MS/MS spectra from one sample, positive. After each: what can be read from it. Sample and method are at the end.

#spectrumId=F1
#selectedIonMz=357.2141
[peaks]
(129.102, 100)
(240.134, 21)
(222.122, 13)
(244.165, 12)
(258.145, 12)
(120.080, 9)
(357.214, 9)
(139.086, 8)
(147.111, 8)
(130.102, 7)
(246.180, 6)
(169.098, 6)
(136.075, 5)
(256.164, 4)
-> Ranked ion formulas (unconfirmed): C16H29N4O5+ (84% of fragment height). RT = 43 s

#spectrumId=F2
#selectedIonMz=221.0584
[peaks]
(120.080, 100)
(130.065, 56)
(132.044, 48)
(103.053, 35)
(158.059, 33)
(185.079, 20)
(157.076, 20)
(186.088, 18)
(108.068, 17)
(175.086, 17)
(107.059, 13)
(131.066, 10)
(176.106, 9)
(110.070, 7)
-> C10H10ClN4+; most likely C10H9ClN4 as [M+H]+. No structure assigned. A better scan would help confirm this. Confidence 0.74. RT = 43 s.
Fragment ions: 103.053 = C8H7+; 107.059 = C6H7N2+; 108.068 = C6H8N2+•; 110.070 = C5H8N3+; 130.065 = C9H8N+ loss of CH2ClN3; 157.076 = C10H9N2+ loss of HClN2

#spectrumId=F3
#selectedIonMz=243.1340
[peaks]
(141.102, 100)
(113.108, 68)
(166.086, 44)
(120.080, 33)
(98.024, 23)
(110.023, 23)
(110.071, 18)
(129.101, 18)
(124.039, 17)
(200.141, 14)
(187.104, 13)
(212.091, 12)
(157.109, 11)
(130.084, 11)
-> C11H19N2O4+; most likely C11H18N2O4 as [M+H]+. No structure assigned. Confidence 0.74. RT = 37 s.
Fragment ions: 98.024 = C4H4NO2+; 110.023 = C5H4NO2+; 113.108 = C6H13N2+; 124.039 = C6H6NO2+; 141.102 = C7H13N2O+; 166.086 = C9H12NO2+ loss of C2H7NO2; 212.091 = C10H14NO4+ loss of CH5N

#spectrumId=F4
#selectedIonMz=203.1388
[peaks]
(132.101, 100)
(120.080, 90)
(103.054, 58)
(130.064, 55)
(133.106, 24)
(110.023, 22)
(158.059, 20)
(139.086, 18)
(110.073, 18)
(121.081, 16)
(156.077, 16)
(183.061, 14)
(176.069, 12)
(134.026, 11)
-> Ion formula probably C9H19N2O3+. Confidence 0.53. RT = 37 s.
Fragment ions: 103.054 = C8H7+; 110.023 = C5H4NO2+ loss of C4H15NO; 132.101 = C6H14NO2+ loss of C3H5NO; 139.086 = C7H11N2O+ loss of C2H8O2

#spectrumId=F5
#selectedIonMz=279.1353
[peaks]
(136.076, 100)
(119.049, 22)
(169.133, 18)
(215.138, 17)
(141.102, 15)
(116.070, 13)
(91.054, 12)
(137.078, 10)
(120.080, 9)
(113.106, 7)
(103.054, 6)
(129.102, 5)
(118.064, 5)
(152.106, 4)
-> [M+H]+ of C14H18N2O4; probably tyrosyl-proline, NC(Cc1ccc(O)cc1)C(=O)N1CCCC1C(=O)O or a near isomer. A better scan would help confirm this. Confidence 0.73. RT = 39 s.
Possible structures for C14H18N2O4 [M+H]+ (probability): 0.73 tyrosyl-proline, NC(Cc1ccc(O)cc1)C(=O)N1CCCC1C(=O)O; 0.27 other
Fragment ions: 91.054 = C7H7+; 103.054 = C8H7+; 113.106 = C6H13N2+; 116.070 = C5H10NO2+; 118.064 = C8H8N+; 119.049 = C8H7O+; 136.076 = C8H10NO+; 141.102 = C7H13N2O+; 152.106 = C9H14NO+

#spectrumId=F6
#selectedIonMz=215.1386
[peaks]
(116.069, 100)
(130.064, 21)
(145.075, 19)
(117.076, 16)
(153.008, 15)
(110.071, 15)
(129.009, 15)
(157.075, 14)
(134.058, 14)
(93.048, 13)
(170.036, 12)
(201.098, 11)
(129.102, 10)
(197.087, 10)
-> Ion formula probably C10H19N2O3+. Another ion of the same compound would help confirm this. Confidence 0.88. RT = 37 s.
Fragment ions: 116.069 = C5H10NO2+ loss of C5H9NO; 130.064 = C9H8N+ loss of CH11NO3; 145.075 = C9H9N2+ loss of CH10O3

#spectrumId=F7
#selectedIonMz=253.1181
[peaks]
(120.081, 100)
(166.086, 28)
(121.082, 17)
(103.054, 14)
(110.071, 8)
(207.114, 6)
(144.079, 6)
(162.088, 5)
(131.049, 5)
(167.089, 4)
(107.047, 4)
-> Tentatively Ser-phe, NC(CO)C(=O)NC(Cc1ccccc1)C(=O)O or a related isomer (C12H16N2O4, [M+H]+). Likely class: Carboxylic acids and derivatives. Confidence 0.65. RT = 46 s.
Possible structures for C12H16N2O4 [M+H]+ (probability): 0.65 Ser-phe, NC(CO)C(=O)NC(Cc1ccccc1)C(=O)O; 0.35 other
Fragment ions: 103.054 = C8H7+; 131.049 = C9H7O+; 144.079 = C10H10N+; 166.086 = C9H12NO2+ loss of C3H5NO2

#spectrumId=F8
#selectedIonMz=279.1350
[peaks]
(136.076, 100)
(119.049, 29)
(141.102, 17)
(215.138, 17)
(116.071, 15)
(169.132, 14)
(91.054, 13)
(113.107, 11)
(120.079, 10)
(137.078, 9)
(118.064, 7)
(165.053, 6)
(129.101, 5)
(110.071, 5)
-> Ion formula probably C14H19N2O4+. Likely class: Carboxylic acids and derivatives. Confidence 0.55. RT = 40 s.
Fragment ions: 91.054 = C7H7+; 113.107 = C6H13N2+; 116.071 = C5H10NO2+; 118.064 = C8H8N+; 119.049 = C8H7O+; 136.076 = C8H10NO+; 141.102 = C7H13N2O+; 165.053 = C9H9O3+

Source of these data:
Species: Homo sapiens
MS platform: maXis
Preparation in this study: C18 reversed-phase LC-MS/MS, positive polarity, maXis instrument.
Run details: method: C18 LC-MS/MS, positive mode, maXis; material: stool; clinical group: inflammatory bowel disease
Project: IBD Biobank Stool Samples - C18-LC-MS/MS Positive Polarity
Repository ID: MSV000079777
